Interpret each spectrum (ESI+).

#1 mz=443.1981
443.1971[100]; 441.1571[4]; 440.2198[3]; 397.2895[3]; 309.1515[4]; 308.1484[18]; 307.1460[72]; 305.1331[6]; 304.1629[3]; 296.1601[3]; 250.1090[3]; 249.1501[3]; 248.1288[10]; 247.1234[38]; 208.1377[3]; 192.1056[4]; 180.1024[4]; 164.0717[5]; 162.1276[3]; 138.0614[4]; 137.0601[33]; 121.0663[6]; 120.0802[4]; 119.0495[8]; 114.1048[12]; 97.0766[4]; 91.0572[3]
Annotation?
Low-mass fragments fit 121.0663 C8H9O+, 97.0766 C5H9N2+. No confident formula. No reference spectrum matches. Retention time: 286 s.

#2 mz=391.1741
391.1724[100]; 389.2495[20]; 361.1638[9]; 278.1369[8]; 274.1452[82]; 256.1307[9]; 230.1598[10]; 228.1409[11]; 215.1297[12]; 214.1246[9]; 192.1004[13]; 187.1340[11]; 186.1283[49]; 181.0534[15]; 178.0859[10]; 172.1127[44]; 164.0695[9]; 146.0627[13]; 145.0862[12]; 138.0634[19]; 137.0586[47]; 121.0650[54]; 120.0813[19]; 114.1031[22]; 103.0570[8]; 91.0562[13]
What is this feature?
Mass differences fit CH2O to 361.1638. Low-mass fragments fit 172.1127 C12H14N+, 120.0813 C8H10N+, 114.1031 C5H12N3+. Possible markers: 120.0813 (phenylalanine immonium). No confident formula. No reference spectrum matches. Retention time: 286 s.

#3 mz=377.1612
266.1379[3]; 223.0977[8] <C12H15O4+ (C8H10O3 lost)>; 195.0680[5]; 181.0865[12] <C10H13O3+ (C10H12O4 lost)>; 181.0501[14] <C9H9O4+ (C11H16O3 lost)>; 153.0548[7] <C8H9O3+>; 138.0630[8]; 137.0607[100]; 121.0651[3]; 119.0495[14] <C8H7O+>; 114.1060[2]; 107.0487[3]; 91.0545[13] <C7H7+>
Identity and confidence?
C20H25O7+; most likely C20H24O7 as [M+H]+. No structure assigned. Retention time: 287 s.

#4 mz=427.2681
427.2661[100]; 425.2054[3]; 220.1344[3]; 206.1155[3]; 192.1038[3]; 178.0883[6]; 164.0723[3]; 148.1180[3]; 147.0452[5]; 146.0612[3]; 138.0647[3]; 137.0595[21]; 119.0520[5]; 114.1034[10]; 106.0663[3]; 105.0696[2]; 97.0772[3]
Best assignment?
Low-mass fragments fit 106.0663 C7H8N+, 97.0772 C5H9N2+. No confident formula. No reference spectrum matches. Retention time: 288 s.

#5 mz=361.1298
178.0901[2]; 165.0552[2]; 148.0493[7]; 147.0450[100] <C9H7O2+>; 137.0608[12]; 133.0645[5]; 119.0490[11] <C8H7O+>; 91.0549[4]
Identity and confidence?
Ion formula probably C19H21O7+. A better scan would help confirm this. Retention time: 289 s.
Ranked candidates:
- 0.06 CC=C1C(=O)OC=C(C(=O)OC)C1CC(=O)OCCc1ccc(O)cc1 as [M+H]+ (in silico)
- 0.04 COC(=O)C1=COC2COC(O)C2C1CC(=O)OCCc1ccc(O)cc1 as [M+H-H2O]+
- 0.90 not listed

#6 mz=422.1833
422.1832[14]; 420.1796[24]; 404.1751[6] <C22H22N5O3+ (H2O lost)>; 390.1566[4] <C21H20N5O3+ (CH4O lost)>; 362.1586[10]; 330.1355[10] <C19H16N5O+ (C3H8O3 lost)>; 316.1219[6] <C18H14N5O+ (C4H10O3 lost)>; 312.1274[5]; 272.1305[6] <C16H18NO3+ (C6H6N4O lost)>; 270.1096[6]; 224.0930[9] <C11H14NO4+ (C11H10N4 lost)>; 207.0813[13] <C15H11O+>; 206.0811[100] <C9H10N4O2+•>; 192.0660[12] <C10H10NO3+>; 188.0679[4] <C6H10N3O4+>; 181.1062[5]; 180.1026[15] <C10H14NO2+>; 179.0904[11]; 178.0880[69] <C10H12NO2+>; 174.0540[18] <C8H6N4O+•>; 167.0718[6] <C9H11O3+>; 164.0727[11]; 153.0892[6]; 146.0614[12] <C9H8NO+>; 137.0603[36]; 136.0743[4]; 135.0806[9] <C9H11O+>; 130.0645[5]; 121.0640[6]; 120.0808[6] <C8H10N+>; 119.0483[4]; 114.1018[12]; 107.0505[8] <C7H7O+>; 91.0570[4]
Identity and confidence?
C22H24N5O4+; most likely C22H23N5O4 as [M+H]+. No structure assigned. Retention time: 290 s.

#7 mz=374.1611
374.1587[37] <precursor>; 371.2059[6]; 346.1276[9]; 329.0717[7]; 238.1075[9]; 220.0969[22]; 210.0748[10]; 194.1180[13] <C11H16NO2+ (C9H8O4 lost)>; 193.0687[10]; 192.0669[99] <C10H10NO3+ (C10H14O3 lost)>; 189.0930[5] <C12H13O2+ (C8H11NO4 lost)>; 187.0751[5]; 180.1041[5]; 175.0756[16] <C11H11O2+ (C9H13NO4 lost)>; 167.0764[6]; 166.0886[33]; 165.0807[4]; 164.0689[8]; 160.0556[8]; 148.0752[8]; 147.0452[6] <C9H7O2+>; 138.0611[8]; 137.0605[100]; 122.0963[4]; 119.0490[14] <C8H7O+>; 114.1058[10]; 91.0530[8]
What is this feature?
Ion formula probably C20H24NO6+. Another ion of the same compound would help confirm this. Retention time: 291 s.

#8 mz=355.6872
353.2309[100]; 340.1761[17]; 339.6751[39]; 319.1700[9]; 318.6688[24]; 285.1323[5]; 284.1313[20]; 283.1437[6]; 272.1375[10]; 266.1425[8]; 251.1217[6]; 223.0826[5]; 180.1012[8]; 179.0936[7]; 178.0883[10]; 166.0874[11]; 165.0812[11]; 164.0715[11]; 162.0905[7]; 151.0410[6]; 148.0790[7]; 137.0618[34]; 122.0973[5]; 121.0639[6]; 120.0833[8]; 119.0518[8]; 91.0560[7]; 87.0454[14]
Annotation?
Low-mass fragments fit 122.0973 C8H12N+, 87.0454 C4H7O2+. No confident formula. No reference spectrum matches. Retention time: 296 s.

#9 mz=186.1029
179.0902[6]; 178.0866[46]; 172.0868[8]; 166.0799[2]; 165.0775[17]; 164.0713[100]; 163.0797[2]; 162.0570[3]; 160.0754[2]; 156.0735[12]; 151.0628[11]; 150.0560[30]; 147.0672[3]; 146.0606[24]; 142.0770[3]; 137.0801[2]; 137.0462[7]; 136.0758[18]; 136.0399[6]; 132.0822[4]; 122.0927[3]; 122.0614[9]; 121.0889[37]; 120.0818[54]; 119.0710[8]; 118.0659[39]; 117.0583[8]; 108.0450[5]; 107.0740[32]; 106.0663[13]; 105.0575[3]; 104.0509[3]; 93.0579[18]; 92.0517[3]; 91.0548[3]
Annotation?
Low-mass fragments fit 120.0818 C8H10N+, 118.0659 C8H8N+, 106.0663 C7H8N+. Possible markers: 120.0818 (phenylalanine immonium). No confident formula. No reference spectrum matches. Retention time: 304 s.

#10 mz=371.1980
371.1989[41] <precursor>; 369.2267[5]; 357.1816[10] <C20H25N2O4+ (CH2 lost)>; 344.1618[4]; 343.1665[30] <C19H23N2O4+ (C2H4 lost)>; 340.1753[8]; 339.1720[47] <C20H23N2O3+ (CH4O lost)>; 329.1440[4]; 327.1596[3]; 326.1596[20]; 325.1562[100] <C19H21N2O3+ (C2H6O lost)>; 312.1373[3]; 311.1406[24] <C18H19N2O3+ (C3H8O lost)>; 299.1769[3]; 298.1643[3]; 297.1596[15]; 294.1328[13]; 293.1300[66] <C18H17N2O2+ (C3H10O2 lost)>; 284.1516[3]; 283.1455[7] <C17H19N2O2+ (C4H8O2 lost)>; 268.1531[4]; 267.1496[22] <C17H19N2O+ (C4H8O3 lost)>; 266.1401[3]; 265.1343[12] <C17H17N2O+ (C4H10O3 lost)>; 251.1178[10] <C13H17NO4+•>; 237.1433[6]; 222.1191[3]; 221.1100[3]; 192.1036[3]; 179.0928[3]; 164.0700[5]; 137.0611[3]; 134.0595[5]; 121.0897[4]; 120.0814[7] <C8H10N+>; 106.0649[3]
Annotation?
Ion formula probably C21H27N2O4+. Retention time: 304 s.

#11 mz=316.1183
316.1188[60] <precursor>; 290.0902[5]; 289.0901[9]; 288.0880[100] <C15H14NO5+ (C2H4 lost)>; 273.0658[15] <C14H11NO5+•>; 272.0564[7] <C14H10NO5+ (C3H8 lost)>; 271.0693[13]; 270.0770[53] <C15H12NO4+ (C2H6O lost)>; 260.0902[5]; 258.0441[11]; 257.0685[9]; 256.0968[10]; 256.0596[12]; 255.0537[17] <C14H9NO4+•>; 245.0692[7]; 242.0821[39] <C14H12NO3+ (C3H6O2 lost)>; 239.0532[7]; 238.0489[16]; 229.0719[10]; 228.0652[34]; 227.0607[28]; 216.0706[6]; 215.0734[21] <C16H9N+•>; 214.0833[7]; 212.0724[6] <C13H10NO2+ (C4H8O3 lost)>; 211.0638[7]; 210.0526[15] <C10H10O5+•>; 199.0638[10] <C12H9NO2+•>; 184.0743[16] <C9H12O4+•>; 175.0635[6]; 165.0543[7]; 149.0612[8] <C9H9O2+ (C8H9NO3 lost)>; 137.0623[6]; 133.0282[6] <C8H5O2+ (C9H13NO3 lost)>; 121.0678[7]; 114.1031[5]
Identity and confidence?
C17H18NO5+; most likely C17H17NO5 as [M+H]+. No structure assigned. Retention time: 306 s.

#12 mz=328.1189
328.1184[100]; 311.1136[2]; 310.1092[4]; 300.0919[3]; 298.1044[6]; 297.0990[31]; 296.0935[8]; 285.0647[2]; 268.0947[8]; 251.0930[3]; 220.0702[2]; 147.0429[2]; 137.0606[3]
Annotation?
Mass differences fit H2O to 310.1092, CH4O to 296.0935. No confident formula. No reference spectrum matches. Retention time: 314 s.

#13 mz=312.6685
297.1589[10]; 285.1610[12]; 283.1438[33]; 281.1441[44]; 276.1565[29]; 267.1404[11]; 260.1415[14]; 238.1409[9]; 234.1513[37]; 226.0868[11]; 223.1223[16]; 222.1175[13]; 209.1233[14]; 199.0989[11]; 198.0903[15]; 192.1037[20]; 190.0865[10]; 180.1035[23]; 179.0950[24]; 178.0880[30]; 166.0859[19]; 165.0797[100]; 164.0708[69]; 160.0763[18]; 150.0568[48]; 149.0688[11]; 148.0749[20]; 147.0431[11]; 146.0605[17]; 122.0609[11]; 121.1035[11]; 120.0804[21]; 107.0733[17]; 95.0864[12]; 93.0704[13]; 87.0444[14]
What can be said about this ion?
Low-mass fragments fit 95.0864 C7H11+, 93.0704 C7H9+, 87.0444 C4H7O2+. No confident formula. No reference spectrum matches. Retention time: 322 s.

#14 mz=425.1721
366.1533[14]; 365.1503[64] <C21H21N2O4+ (C2H4O2 lost)>; 339.1253[4]; 338.1232[19]; 337.1191[100] <C19H17N2O4+ (C4H8O2 lost)>; 319.1075[3]; 293.1292[4] <C18H17N2O2+ (C5H8O4 lost)>; 291.1155[7] <C18H15N2O2+ (C5H10O4 lost)>; 275.1176[3]; 218.0967[2]; 196.0957[4]; 189.0751[7]; 188.0716[37] <C11H10NO2+>; 179.0930[6] <C7H15O5+>; 178.0865[14] <C10H12NO2+>; 170.0613[3]; 169.0754[3]; 150.0576[6]; 146.0604[18] <C9H8NO+>; 144.0820[5] <C10H10N+>; 137.0603[2]; 130.0654[2]; 118.0651[3]
Which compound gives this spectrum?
Ion formula probably C23H25N2O6+. Retention time: 322 s.

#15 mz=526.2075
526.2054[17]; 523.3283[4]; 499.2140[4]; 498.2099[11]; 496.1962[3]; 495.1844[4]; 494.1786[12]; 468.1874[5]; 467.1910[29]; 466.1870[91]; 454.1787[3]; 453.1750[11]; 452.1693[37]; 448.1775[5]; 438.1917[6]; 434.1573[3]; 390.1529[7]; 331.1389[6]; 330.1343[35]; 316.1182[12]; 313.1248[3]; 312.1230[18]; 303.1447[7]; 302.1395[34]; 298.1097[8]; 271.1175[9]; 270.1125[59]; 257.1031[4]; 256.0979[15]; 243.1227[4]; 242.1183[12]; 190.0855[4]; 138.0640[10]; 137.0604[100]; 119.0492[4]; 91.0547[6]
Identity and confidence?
Mass differences fit C2H4O2 to 466.1870. Low-mass fragments fit 91.0547 C7H7+. No confident formula. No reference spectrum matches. Retention time: 327 s.

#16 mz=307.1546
138.0643[8]; 137.0604[100]; 119.0504[12] <C8H7O+ (C9H16O4 lost)>; 109.0659[4] <C7H9O+ (C10H14O4 lost)>; 91.0552[14] <C7H7+>
What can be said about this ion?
C17H23O5+; most likely C17H22O5 as [M+H]+. No structure assigned. Retention time: 337 s.

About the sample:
Source given for the study: food metagenome
MS platform: maXis
Setting: solid material, frozen
Extract: ethanol-water (19:1)
Material: Olives_NFS
Method: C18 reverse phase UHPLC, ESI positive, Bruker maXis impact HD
Food category: food_source_plant
Title: GFOP - Food - Beverage - Data set 1
Repository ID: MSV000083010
